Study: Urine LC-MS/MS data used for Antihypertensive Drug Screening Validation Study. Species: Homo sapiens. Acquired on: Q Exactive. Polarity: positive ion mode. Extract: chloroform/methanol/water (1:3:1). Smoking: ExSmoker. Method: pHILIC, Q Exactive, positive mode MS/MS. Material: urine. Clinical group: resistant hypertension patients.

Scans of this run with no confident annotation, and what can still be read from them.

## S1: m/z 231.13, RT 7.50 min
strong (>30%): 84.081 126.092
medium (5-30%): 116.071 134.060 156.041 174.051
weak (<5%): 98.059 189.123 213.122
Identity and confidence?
No confident match or formula.

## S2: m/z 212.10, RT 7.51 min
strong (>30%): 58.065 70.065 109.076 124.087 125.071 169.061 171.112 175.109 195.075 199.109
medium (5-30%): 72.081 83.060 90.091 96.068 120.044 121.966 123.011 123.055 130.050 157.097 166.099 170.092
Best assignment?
By mass alone: 157.097 C7H13N2O2+, 130.050 C5H8NO3+, 90.091 C4H12NO+, 83.060 C4H7N2+, 72.081 C4H10N+, 70.065 C4H8N+, 58.065 C3H8N+. Possible markers: 70.065 (proline immonium).

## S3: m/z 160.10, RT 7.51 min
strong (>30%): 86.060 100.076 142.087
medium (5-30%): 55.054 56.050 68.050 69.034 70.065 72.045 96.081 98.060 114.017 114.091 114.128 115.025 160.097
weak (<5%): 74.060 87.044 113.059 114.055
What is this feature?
No confident match or formula.

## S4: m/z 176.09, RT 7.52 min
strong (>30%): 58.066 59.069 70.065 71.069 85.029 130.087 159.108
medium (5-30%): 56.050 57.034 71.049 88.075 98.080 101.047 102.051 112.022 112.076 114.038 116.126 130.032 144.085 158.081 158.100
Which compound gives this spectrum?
By mass alone: 112.076 C6H10NO+, 88.075 C4H10NO+, 85.029 C4H5O2+, 71.049 C4H7O+, 70.065 C4H8N+, 57.034 C3H5O+. Possible markers: 70.065 (proline immonium).

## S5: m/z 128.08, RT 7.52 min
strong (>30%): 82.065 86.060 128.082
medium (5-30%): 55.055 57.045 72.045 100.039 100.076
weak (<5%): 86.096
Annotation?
By mass alone: 100.076 C5H10NO+, 86.060 C4H8NO+, 82.065 C5H8N+, 72.045 C3H6NO+, 57.045 C2H5N2+.

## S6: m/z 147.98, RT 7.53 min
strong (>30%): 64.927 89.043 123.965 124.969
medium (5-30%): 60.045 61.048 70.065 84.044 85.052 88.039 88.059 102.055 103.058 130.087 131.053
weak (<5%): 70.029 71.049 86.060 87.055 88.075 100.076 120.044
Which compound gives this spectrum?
Reads as inorganic or metal-containing ion. This scan alone may not settle the call.

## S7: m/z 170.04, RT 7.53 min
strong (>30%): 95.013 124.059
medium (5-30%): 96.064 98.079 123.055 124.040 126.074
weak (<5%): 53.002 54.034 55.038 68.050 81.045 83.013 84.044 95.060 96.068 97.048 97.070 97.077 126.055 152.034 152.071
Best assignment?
By mass alone: 95.013 C5H3O2+.

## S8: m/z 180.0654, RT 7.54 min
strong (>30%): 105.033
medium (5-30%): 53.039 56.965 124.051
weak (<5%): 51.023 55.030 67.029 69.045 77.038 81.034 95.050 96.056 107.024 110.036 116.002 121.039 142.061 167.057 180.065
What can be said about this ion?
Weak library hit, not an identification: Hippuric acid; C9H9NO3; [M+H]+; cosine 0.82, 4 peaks. By mass alone: 53.039 C4H5+.

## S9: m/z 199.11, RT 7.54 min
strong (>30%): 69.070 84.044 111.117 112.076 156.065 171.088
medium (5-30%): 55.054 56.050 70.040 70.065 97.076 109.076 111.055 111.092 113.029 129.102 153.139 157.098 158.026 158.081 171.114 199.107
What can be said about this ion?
By mass alone: 111.117 C8H15+, 109.076 C6H9N2+, 69.070 C5H9+, 56.050 C3H6N+, 55.054 C4H7+.

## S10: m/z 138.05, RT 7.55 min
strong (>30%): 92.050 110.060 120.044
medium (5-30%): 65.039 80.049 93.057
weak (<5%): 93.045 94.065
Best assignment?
By mass alone: 65.039 C5H5+.

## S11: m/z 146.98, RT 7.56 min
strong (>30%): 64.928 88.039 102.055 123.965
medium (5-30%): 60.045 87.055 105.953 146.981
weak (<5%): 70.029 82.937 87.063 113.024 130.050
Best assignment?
Unassigned.

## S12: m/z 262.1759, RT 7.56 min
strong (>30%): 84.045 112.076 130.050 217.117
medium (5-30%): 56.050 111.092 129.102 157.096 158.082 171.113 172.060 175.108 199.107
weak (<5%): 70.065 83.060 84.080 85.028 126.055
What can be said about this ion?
By mass alone: 158.082 C7H12NO3+, 130.050 C5H8NO3+, 129.102 C6H13N2O+, 112.076 C6H10NO+, 111.092 C6H11N2+, 84.045 C4H6NO+, 56.050 C3H6N+. Possible markers: 84.045 (glutamate or glutamine fragment).

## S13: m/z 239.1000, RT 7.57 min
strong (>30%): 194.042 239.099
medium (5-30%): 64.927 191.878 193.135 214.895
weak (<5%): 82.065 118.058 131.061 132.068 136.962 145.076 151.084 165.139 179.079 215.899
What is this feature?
By mass alone: 82.065 C5H8N+.

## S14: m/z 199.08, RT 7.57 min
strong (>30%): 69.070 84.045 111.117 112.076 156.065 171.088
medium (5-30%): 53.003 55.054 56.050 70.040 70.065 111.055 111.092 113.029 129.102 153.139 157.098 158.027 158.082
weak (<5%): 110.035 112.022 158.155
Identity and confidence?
By mass alone: 111.117 C8H15+, 70.040 C2H4N3+, 69.070 C5H9+, 55.054 C4H7+.

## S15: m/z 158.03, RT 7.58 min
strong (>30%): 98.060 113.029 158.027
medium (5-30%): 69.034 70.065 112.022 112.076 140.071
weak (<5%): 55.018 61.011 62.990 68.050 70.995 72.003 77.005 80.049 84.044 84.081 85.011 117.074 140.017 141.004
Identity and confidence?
Unknown.

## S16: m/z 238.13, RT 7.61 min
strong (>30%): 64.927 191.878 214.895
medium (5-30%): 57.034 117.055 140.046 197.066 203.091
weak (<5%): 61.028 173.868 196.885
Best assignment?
By mass alone: 117.055 C5H9O3+, 57.034 C3H5O+.

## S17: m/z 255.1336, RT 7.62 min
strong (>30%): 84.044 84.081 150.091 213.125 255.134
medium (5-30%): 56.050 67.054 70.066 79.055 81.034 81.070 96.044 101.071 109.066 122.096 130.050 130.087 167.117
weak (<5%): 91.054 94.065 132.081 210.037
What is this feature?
By mass alone: 167.117 C9H15N2O+, 150.091 C9H12NO+, 130.050 C5H8NO3+, 122.096 C8H12N+, 101.071 C4H9N2O+, 96.044 C5H6NO+, 94.065 C6H8N+, 84.081 C5H10N+, 84.044 C4H6NO+, 81.070 C6H9+, 81.034 C5H5O+, 79.055 C6H7+, 70.066 C4H8N+, 67.054 C5H7+, 56.050 C3H6N+. Possible markers: 84.081 (lysine or pipecolate immonium), 84.044 (glutamate or glutamine fragment).

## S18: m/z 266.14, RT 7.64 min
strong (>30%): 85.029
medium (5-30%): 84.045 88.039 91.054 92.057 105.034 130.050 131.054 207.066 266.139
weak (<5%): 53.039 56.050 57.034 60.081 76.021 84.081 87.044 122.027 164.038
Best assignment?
By mass alone: 130.050 C5H8NO3+, 91.054 C7H7+, 88.039 C3H6NO2+, 85.029 C4H5O2+, 84.045 C4H6NO+. Possible markers: 85.029 (the acylcarnitine marker).

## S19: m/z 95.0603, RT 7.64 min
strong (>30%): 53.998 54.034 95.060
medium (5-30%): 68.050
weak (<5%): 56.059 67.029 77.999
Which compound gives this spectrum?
By mass alone: 68.050 C4H6N+.

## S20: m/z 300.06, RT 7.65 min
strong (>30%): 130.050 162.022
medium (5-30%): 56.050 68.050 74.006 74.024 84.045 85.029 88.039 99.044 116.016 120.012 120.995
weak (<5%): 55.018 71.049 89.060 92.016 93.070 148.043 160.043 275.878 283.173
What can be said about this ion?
By mass alone: 130.050 C5H8NO3+, 99.044 C5H7O2+, 88.039 C3H6NO2+, 85.029 C4H5O2+, 84.045 C4H6NO+, 74.024 C2H4NO2+, 68.050 C4H6N+, 56.050 C3H6N+. Possible markers: 84.045 (glutamate or glutamine fragment).

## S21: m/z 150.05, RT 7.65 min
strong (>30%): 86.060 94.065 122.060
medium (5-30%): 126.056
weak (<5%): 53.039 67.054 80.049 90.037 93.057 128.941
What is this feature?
Unknown.

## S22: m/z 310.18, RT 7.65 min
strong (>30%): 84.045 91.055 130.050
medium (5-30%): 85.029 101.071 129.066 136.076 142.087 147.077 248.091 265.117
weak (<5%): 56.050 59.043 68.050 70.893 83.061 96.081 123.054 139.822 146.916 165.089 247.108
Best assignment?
By mass alone: 142.087 C7H12NO2+, 136.076 C8H10NO+, 91.055 C7H7+, 85.029 C4H5O2+, 84.045 C4H6NO+. Possible markers: 91.055 (benzyl or tropylium), 84.045 (glutamate or glutamine fragment).
